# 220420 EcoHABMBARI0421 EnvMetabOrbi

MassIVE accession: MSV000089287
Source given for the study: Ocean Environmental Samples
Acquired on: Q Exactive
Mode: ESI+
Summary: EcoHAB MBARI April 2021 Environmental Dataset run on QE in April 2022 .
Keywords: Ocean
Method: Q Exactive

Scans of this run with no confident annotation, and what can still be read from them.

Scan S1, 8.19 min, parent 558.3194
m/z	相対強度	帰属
184.0735	100	C5H15NO4P+
86.0966	12	C5H12N+
117.0911	11	C6H13O2+
124.9999	6	C2H6O4P+
104.1071	5	C5H14NO+
175.1331	5	C9H19O3+
540.3090	2
Call: A weak lead: LPC 20:5;O, C28H48NO8P, [M+H]+.

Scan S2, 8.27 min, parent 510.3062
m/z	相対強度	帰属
267.1593	100	C15H23O4+
223.1329	91	C13H19O3+
135.0806	73	C9H11O+
133.0861	26
184.0736	21	C9H12O4+•
89.0598	20
179.1067	17	C11H15O2+
311.1858	13	C17H27O5+
161.0964	11	C11H13O+
93.0699	9	C7H9+
104.1072	7
145.1012	7	C11H13+
119.0859	7	C9H11+
107.0856	7	C8H11+
133.1014	7	C10H13+
95.0856	7	C7H11+
109.0651	7	C7H9O+
121.0648	6	C8H9O+
107.0493	5	C7H7O+
223.1111	5	C16H15O+
91.0543	5	C7H7+
83.0492	5	C5H7O+
105.0700	5	C8H9+
133.0648	5	C9H9O+
81.0702	5	C6H9+
109.1014	4	C8H13+
99.0441	4	C5H7O2+
79.0546	4	C6H7+
121.1014	4	C9H13+
187.1116	4	C13H15O+
86.0965	4
149.0962	4
151.0749	4
95.0492	4
205.1226	4
159.0807	4
Call: [M+NH4]+ of C27H40O8; a weak lead is CC(C)(c1ccc(OCCOCCOCCO)cc1)c1ccc(OCCOCCOCCO)cc1 or something close to it.
Chance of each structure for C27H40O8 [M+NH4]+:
CC(C)(c1ccc(OCCOCCOCCO)cc1)c1ccc(OCCOCCOCCO)cc1 (35%)
not listed (65%)

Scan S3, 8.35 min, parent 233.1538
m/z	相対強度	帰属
233.1538	100	C15H21O2+ (precursor)
215.1068	28
201.1275	23	C14H17O+ (loss of CH4O)
145.1015	15	C11H13+ (loss of C4H8O2)
187.1484	13	C14H19+ (loss of CH2O2)
215.1424	13	C15H19O+ (loss of H2O)
131.0856	13	C10H11+
173.1326	12	C13H17+ (loss of C2H4O2)
187.1124	12	C13H15O+ (loss of C2H6O)
159.1170	11	C12H15+ (loss of C3H6O2)
173.0964	11	C12H13O+ (loss of C3H8O)
159.0805	10	C11H11O+ (loss of C4H10O)
119.0857	9	C9H11+
133.1012	9	C10H13+
105.0701	9	C8H9+
149.0957	8	C10H13O+ (loss of C5H8O)
117.0700	8	C9H9+
121.0648	8	C8H9O+
95.0493	7	C6H7O+
93.0700	7	C7H9+
95.0857	7	C7H11+
85.0287	7	C4H5O2+
177.0913	6	C11H13O2+ (loss of C4H8)
107.0857	6	C8H11+
81.0700	6	C6H9+
191.1431	6	C13H19O+ (loss of C2H2O)
145.0647	5	C10H9O+ (loss of C5H12O)
91.0543	5	C7H7+
171.1168	5	C13H15+ (loss of C2H6O2)
79.0545	5	C6H7+
205.1224	5	C13H17O2+ (loss of C2H4)
155.0859	5	C12H11+ (loss of C3H10O2)
197.1327	5	C15H17+ (loss of 2 H2O)
175.1117	5	C12H15O+ (loss of C3H6O)
121.1012	5	C9H13+
147.1170	5	C11H15+ (loss of C4H6O2)
Call: Ion formula C15H21O2+; adduct and structure open.

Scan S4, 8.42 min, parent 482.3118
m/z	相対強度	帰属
104.1071	100	C5H14NO+
482.3118	83	C26H44NO7+ (precursor)
422.1715	39
132.1020	25	C6H14NO2+
404.1609	24
450.1664	13
178.1075	8	C7H16NO4+
362.1517	6
389.1400	5
86.0966	5	C5H12N+
105.0700	4
376.1660	4
109.0650	4
121.1010	3
380.1626	3
432.1556	3
107.0856	3
149.0963	3
133.1016	3
119.0859	3
440.1835	3
173.0963	3
93.0699	3
109.1014	3
145.1017	3
157.1011	2
95.0490	2
95.0858	2
91.0543	2
137.0961	2
79.0547	2
135.0808	2
125.0598	2
97.0649	2
131.0857	2
123.0804	2
Call: Best ion formula, uncertain: C26H44NO7+. This scan alone may not settle the call.

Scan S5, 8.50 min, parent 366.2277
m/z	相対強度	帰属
330.0209	100
331.1910	61	C20H27O4+ (loss of H2O + NH3)
349.2014	52	C20H29O5+ (loss of NH3)
248.0968	50
133.1013	48	C10H13+
349.1641	41
303.1592	40	C18H23O4+ (loss of C2H9NO)
285.1855	36	C19H25O2+ (loss of CH7NO3)
313.1796	35	C20H25O3+ (loss of 2 H2O + NH3)
194.0500	35
331.1541	35
231.1385	33	C15H19O2+
107.0856	29	C8H11+
303.1952	29	C19H27O3+ (loss of CH5NO2)
343.1125	27
328.0224	27
317.1394	23
171.1173	22	C13H15+
243.1385	22
93.0700	22	C7H9+
155.1063	20	C9H15O2+
119.0854	20	C9H11+
145.1013	20	C11H13+
289.1805	19	C18H25O3+ (loss of C2H7NO2)
271.1698	19	C18H23O2+ (loss of C2H9NO3)
95.0855	18	C7H11+
121.1013	18	C9H13+
109.0649	18	C7H9O+
366.2308	18	C20H32NO5+ (precursor)
157.1012	17	C12H13+
271.1333	17	C17H19O3+ (loss of C3H13NO2)
109.1013	17	C8H13+
231.0702	17
317.1745	16	C19H25O4+ (loss of CH7NO)
147.1168	16	C11H15+
161.0962	16	C11H13O+
Call: Likely formula C20H28O5 ([M+NH4]+, ion C20H32NO5+).

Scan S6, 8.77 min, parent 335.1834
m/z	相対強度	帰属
335.1837	100	C17H28NaO5+ (precursor)
109.1012	11	C8H13+
299.2010	10
317.1750	9
81.0701	9	C6H9+
93.0701	9	C7H9+
119.0856	8	C9H11+
95.0855	8	C7H11+
121.1014	8	C9H13+
133.1015	7	C10H13+
107.0855	7	C8H11+
271.1701	7
137.0961	7	C9H13O+
105.0699	7	C8H9+
159.1172	7	C12H15+
151.0757	7	C9H11O2+
149.0966	7	C10H13O+
109.0648	7	C7H9O+
317.2115	7
153.0554	7	C8H9O3+
117.0700	6	C9H9+
257.1533	6	C17H21O2+ (loss of H7NaO3)
131.0855	6	C10H11+
157.1017	5	C12H13+
289.1794	5
318.1799	5	C17H27NaO4+•
91.0544	5	C7H7+
135.0806	5	C9H11O+
165.0912	5	C10H13O2+
111.0441	5	C6H7O2+
161.0962	5	C11H13O+
215.1437	5	C15H19O+
189.1277	5	C13H17O+
275.1652	5	C17H23O3+ (loss of H5NaO2)
123.0805	5	C8H11O+
83.0493	5	C5H7O+
Call: Best ion formula, uncertain: C17H28NaO5+. This spectrum alone may not be enough to confirm it.

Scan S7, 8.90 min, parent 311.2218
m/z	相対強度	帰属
201.1639	100	C15H21+
121.1013	92	C9H13+
135.1169	83	C10H15+
219.1746	68	C15H23O+ (loss of C3H8O3)
93.0701	54	C7H9+
109.1013	45	C8H13+
81.0701	45	C6H9+
95.0857	44	C7H11+
107.0856	40	C8H11+
79.0544	38	C6H7+
145.1014	33	C11H13+
131.0855	28	C10H11+
159.1170	27	C12H15+
191.1795	26	C14H23+
133.1012	25	C10H13+
123.1170	22	C9H15+
119.0856	22	C9H11+
147.1171	20	C11H15+
173.1328	16
167.0855	15	C13H11+
91.0544	15	C7H7+
149.0961	13	C10H13O+
105.0701	13	C8H9+
311.2213	13	C18H31O4+ (precursor)
85.0651	12	C5H9O+
293.2103	12
163.1113	10	C11H15O+
99.0806	10	C6H11O+
117.0699	10	C9H9+
149.1325	9	C11H17+
161.1327	9	C12H17+
177.1639	9	C13H21+
135.0807	9	C9H11O+
137.0961	9	C9H13O+
175.1484	8	C13H19+
111.0804	8	C7H11O+
Call: A weak lead: MG 15:3, C18H30O4, [M+H]+.

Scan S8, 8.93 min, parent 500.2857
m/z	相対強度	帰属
195.0031	100
145.1014	36	C11H13+
131.0858	29	C10H11+
211.1487	28	C16H19+
229.1593	25	C16H21O+
91.0544	23	C7H7+
196.0065	20
133.1016	19	C10H13+
93.0700	18	C7H9+
105.0701	17	C8H9+
306.2152	17
321.2066	16	C19H29O4+
119.0858	16	C9H11+
187.1485	16	C14H19+
169.1012	15	C13H13+
117.0699	14	C9H9+
81.0703	14	C6H9+
79.0546	13	C6H7+
143.0858	12	C11H11+
129.0704	11	C10H9+
183.1170	10	C14H15+
311.2563	9
201.1643	9	C15H21+
95.0856	9	C7H11+
107.0859	9	C8H11+
184.0736	9
185.1326	8	C14H17+
135.0810	8	C9H11O+
121.1012	8	C9H13+
149.0961	7	C10H13O+
247.1694	7	C16H23O2+
147.0807	7	C10H11O+
141.0700	6	C11H9+
187.1120	6	C13H15O+
147.1172	6	C11H15+
157.1013	6	C12H13+
Call: Likely formula C25H38O9 ([M+NH4]+, ion C25H42NO9+).

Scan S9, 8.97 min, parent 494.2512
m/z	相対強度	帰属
305.2112	100	C19H29O3+
91.0543	27	C7H7+
93.0700	16	C7H9+
79.0545	15	C6H7+
105.0700	15	C8H9+
133.1013	15	C10H13+
81.0701	11	C6H9+
121.1013	11	C9H13+
107.0857	9	C8H11+
119.0857	9	C9H11+
95.0856	8	C7H11+
131.0857	7	C10H11+
171.1170	6	C13H15+
145.1013	6	C11H13+
213.1642	5	C16H21+
147.1168	5	C11H15+
135.1166	4
157.1012	3
109.1011	3
95.0492	3
149.0961	3
111.0805	3
231.1746	3
129.0700	3
159.1169	3
117.0699	3
97.0647	2
155.0105	2
459.2363	2
135.0802	2
121.0649	2
109.0649	2
123.0804	2
137.0596	2
Call: Best ion formula, uncertain: C22H41NO9P+. Another ion of the same compound would help confirm this.

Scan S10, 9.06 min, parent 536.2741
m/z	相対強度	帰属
146.9819	100	C2H5NaO4P+
477.2018	97	C23H35NaO7P+ (loss of C3H9N)
184.0735	50
86.0966	46	C5H12N+
353.2091	33
536.2724	26	C26H44NNaO7P+ (precursor)
91.0543	14	C7H7+
104.1072	13	C5H14NO+
93.0698	11	C7H9+
119.0858	10	C9H11+
79.0544	8	C6H7+
107.0857	8	C8H11+
81.0700	8	C6H9+
95.0856	7	C7H11+
105.0699	7	C8H9+
155.0705	5	C8H11O3+
131.0857	5	C10H11+
133.1013	5	C10H13+
137.0597	5	C8H9O2+
109.1012	5	C8H13+
95.0492	5	C6H7O+
117.0696	5	C9H9+
121.1012	5	C9H13+
145.1012	4	C11H13+
147.1167	4	C11H15+
299.0599	4
173.0964	4
135.0803	4
157.1016	4
364.2322	4
133.0648	4
159.1168	4
161.0970	4
81.0335	3
161.1325	3
111.0440	3
Call: A weak lead: LPC 18:5, C26H44NO7P, [M+Na]+. Another ion of the same compound would help confirm this.

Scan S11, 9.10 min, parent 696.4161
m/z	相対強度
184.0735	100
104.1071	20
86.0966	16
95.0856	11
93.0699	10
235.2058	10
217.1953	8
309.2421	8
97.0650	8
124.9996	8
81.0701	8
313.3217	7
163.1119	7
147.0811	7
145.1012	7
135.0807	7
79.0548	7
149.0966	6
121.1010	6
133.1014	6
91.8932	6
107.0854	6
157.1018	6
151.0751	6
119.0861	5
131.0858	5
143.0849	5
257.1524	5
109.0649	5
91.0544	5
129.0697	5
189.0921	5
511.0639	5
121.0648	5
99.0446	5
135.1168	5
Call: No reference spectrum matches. No confident formula. Fragments with one fitting formula: 163.1119 C11H15O+, 157.1018 C12H13+, 149.0966 C10H13O+, 145.1012 C11H13+, 135.0807 C9H11O+, 133.1014 C10H13+, 121.1010 C9H13+, 119.0861 C9H11+, 107.0854 C8H11+, 104.1071 C5H14NO+, 97.0650 C6H9O+, 95.0856 C7H11+, 93.0699 C7H9+, 86.0966 C5H12N+, 81.0701 C6H9+.

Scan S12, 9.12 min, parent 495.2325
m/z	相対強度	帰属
195.0030	100	C3H9NaO6P+
150.0915	78
117.0547	63	C5H9O3+
495.2332	63	C20H41NaO10P+ (precursor)
283.2272	13	C17H31O3+
176.9926	10	C3H7NaO5P+
435.1911	9
346.1292	8
358.1292	8
341.2304	8	C17H34NaO5+
139.0365	7	C5H8NaO3+
326.1026	7
463.1875	7
306.2144	7
314.1028	6
272.0918	6
284.0917	6
305.2091	6
301.2371	6	C17H33O4+
323.2199	5	C17H32NaO4+
286.1067	5
270.0765	4
431.1598	4
421.1751	4
91.0544	3
282.0756	3
122.0966	3
79.0545	2
105.0700	2
407.1960	2
93.0700	2
98.9843	2
Call: A weak lead: LPG 14:0;O, C20H41O10P, [M+Na]+.

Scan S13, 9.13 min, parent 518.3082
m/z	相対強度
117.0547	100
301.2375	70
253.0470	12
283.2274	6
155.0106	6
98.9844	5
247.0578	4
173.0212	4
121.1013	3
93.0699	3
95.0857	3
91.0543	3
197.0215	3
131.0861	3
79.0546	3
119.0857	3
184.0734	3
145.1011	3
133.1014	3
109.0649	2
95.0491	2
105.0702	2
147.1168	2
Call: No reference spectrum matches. Tentative formulas, best first: C27H45NNaO7+ (100% of fragment height). Fragments with one fitting formula: 117.0547 C5H9O3+.

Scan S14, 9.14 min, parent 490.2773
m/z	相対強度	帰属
117.0547	100	C5H9O3+
301.2375	61	C17H33O4+
184.0735	13	C5H15NO4P+
253.0474	12	C8H14O7P+
104.1071	9
155.0105	7	C3H8O5P+
283.2270	6	C17H31O3+
98.9842	5	H4O4P+
173.0212	4
197.0211	3
86.0966	3
247.0571	3
Call: Best ion formula, uncertain: C20H45NO10P+. Another ion of the same compound would help confirm this.

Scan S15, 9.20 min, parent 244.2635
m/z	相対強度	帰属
226.2531	100	C15H32N+ (loss of H2O)
244.2635	15	C15H34NO+ (precursor)
83.0857	11	C6H11+
97.1012	7	C7H13+
226.1805	5
212.1918	3
95.0856	2
Call: A weak lead: SPB 15:0;O, C15H33NO, [M+H]+.

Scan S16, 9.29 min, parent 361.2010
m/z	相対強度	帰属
361.2014	100	C21H29O5+ (precursor)
238.1521	59
237.1477	18
109.0648	15	C7H9O+
137.0961	12	C9H13O+
343.1919	11
151.0754	10	C9H11O2+
127.0388	10	C6H7O3+
181.0861	10	C10H13O3+
81.0702	9	C6H9+
107.0855	9	C8H11+
93.0699	9	C7H9+
207.1371	8
133.1010	8	C10H13+
123.0807	8	C8H11O+
135.0803	8	C9H11O+
91.0544	7	C7H7+
157.1012	7	C12H13+
109.1012	7	C8H13+
269.1542	7	C18H21O2+ (loss of C3H8O3)
192.1470	7
119.0854	7	C9H11+
105.0699	7	C8H9+
131.0856	6	C10H11+
95.0855	6	C7H11+
99.0441	6	C5H7O2+
181.0685	6
161.0959	6	C11H13O+
79.0543	6	C6H7+
329.1763	6
95.0491	6	C6H7O+
121.1012	6	C9H13+
301.1805	6	C19H25O3+ (loss of C2H4O2)
201.1275	6	C14H17O+
125.0598	6	C7H9O2+
259.1333	6	C16H19O3+
Call: Ion formula C21H29O5+; adduct and structure open.
